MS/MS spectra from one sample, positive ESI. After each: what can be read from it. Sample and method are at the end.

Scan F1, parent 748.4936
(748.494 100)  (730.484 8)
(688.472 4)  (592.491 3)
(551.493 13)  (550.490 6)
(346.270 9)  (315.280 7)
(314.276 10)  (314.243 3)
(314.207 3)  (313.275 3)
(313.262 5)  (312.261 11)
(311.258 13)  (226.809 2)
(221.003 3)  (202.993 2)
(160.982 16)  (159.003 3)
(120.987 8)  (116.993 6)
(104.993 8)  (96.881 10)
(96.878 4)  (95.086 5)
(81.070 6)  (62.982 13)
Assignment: By mass alone: 95.086 C7H11+, 81.070 C6H9+. Eluted at 12.6 min.

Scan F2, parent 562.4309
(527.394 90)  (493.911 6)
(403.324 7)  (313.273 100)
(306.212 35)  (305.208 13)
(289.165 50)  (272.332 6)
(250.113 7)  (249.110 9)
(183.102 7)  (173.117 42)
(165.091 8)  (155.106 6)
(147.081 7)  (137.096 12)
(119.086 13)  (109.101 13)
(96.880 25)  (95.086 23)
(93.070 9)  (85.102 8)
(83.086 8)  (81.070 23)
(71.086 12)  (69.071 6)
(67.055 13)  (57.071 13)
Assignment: Likely formula C30H56O8 ([M+NH4]+, ion C30H60NO8+). Eluted at 11.5 min.
Annotated peaks: 527.394 = C30H55O7+ (loss of H2O + NH3); 289.165 = C14H25O6+; 183.102 = C10H15O3+; 173.117 = C9H17O3+; 165.091 = C10H13O2+; 155.106 = C9H15O2+; 147.081 = C10H11O+; 137.096 = C9H13O+; 119.086 = C9H11+; 109.101 = C8H13+; 95.086 = C7H11+; 93.070 = C7H9+; 85.102 = C6H13+; 83.086 = C6H11+; 81.070 = C6H9+; 71.086 = C5H11+; 69.071 = C5H9+; 67.055 = C5H7+; 57.071 = C4H9+

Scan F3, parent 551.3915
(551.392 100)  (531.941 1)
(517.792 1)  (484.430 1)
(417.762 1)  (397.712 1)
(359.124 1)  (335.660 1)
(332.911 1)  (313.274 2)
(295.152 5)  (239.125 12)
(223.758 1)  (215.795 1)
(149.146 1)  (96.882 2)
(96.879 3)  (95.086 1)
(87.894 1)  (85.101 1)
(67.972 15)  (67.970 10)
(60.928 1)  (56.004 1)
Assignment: By mass alone: 95.086 C7H11+, 85.101 C6H13+. Eluted at 12.1 min.

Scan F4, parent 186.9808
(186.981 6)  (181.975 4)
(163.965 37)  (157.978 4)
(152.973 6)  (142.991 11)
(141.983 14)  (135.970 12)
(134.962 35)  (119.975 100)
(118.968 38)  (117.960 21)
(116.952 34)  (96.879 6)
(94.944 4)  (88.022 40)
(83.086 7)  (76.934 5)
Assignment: Likely inorganic or metal-containing ion. Eluted at 11.8 min.

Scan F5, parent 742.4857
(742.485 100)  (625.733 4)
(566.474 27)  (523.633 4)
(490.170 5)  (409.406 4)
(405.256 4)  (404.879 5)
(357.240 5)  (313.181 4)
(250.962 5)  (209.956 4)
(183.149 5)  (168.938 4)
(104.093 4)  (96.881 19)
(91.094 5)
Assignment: Tentative composition C38H73KNO10+. Another ion of the same compound would help confirm this. Eluted at 11.7 min.

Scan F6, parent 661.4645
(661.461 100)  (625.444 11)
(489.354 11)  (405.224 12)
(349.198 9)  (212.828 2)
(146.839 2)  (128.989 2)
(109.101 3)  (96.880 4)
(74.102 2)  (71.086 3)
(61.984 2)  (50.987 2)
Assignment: By mass alone: 109.101 C8H13+, 71.086 C5H11+. Eluted at 12.4 min.

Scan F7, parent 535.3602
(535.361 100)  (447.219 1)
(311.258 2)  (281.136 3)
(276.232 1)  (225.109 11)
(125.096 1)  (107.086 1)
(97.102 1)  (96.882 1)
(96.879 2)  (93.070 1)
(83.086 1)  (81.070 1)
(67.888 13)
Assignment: Likely formula C29H52O7 ([M+Na]+, ion C29H52NaO7+). Class: Glycerolipids. Another ion of the same compound would help confirm this. Eluted at 11.4 min.
Annotated peaks: 535.361 = precursor; 311.258 = C19H35O3+; 281.136 = C13H22NaO5+; 225.109 = C10H18NaO4+; 125.096 = C8H13O+; 107.086 = C8H11+; 97.102 = C7H13+; 93.070 = C7H9+; 83.086 = C6H11+; 81.070 = C6H9+

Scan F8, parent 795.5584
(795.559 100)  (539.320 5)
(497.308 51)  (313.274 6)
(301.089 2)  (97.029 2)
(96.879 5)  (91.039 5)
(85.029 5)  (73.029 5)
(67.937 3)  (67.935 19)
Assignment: Likely formula C43H80O11 ([M+Na]+, ion C43H80NaO11+). Eluted at 11.9 min.

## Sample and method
Source given for the study: environmental samples
Acquired on: QExactive+
Preparation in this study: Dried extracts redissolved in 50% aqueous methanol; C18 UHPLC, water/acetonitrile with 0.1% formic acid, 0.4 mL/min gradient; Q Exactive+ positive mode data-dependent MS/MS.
Treatment: DOM plus high algal extract (45 ug)
Material: seawater DOM extract (SPE PPL) mixed with algal extract
Project: DOM LCMS Interlab Ring Trial - Lab 9
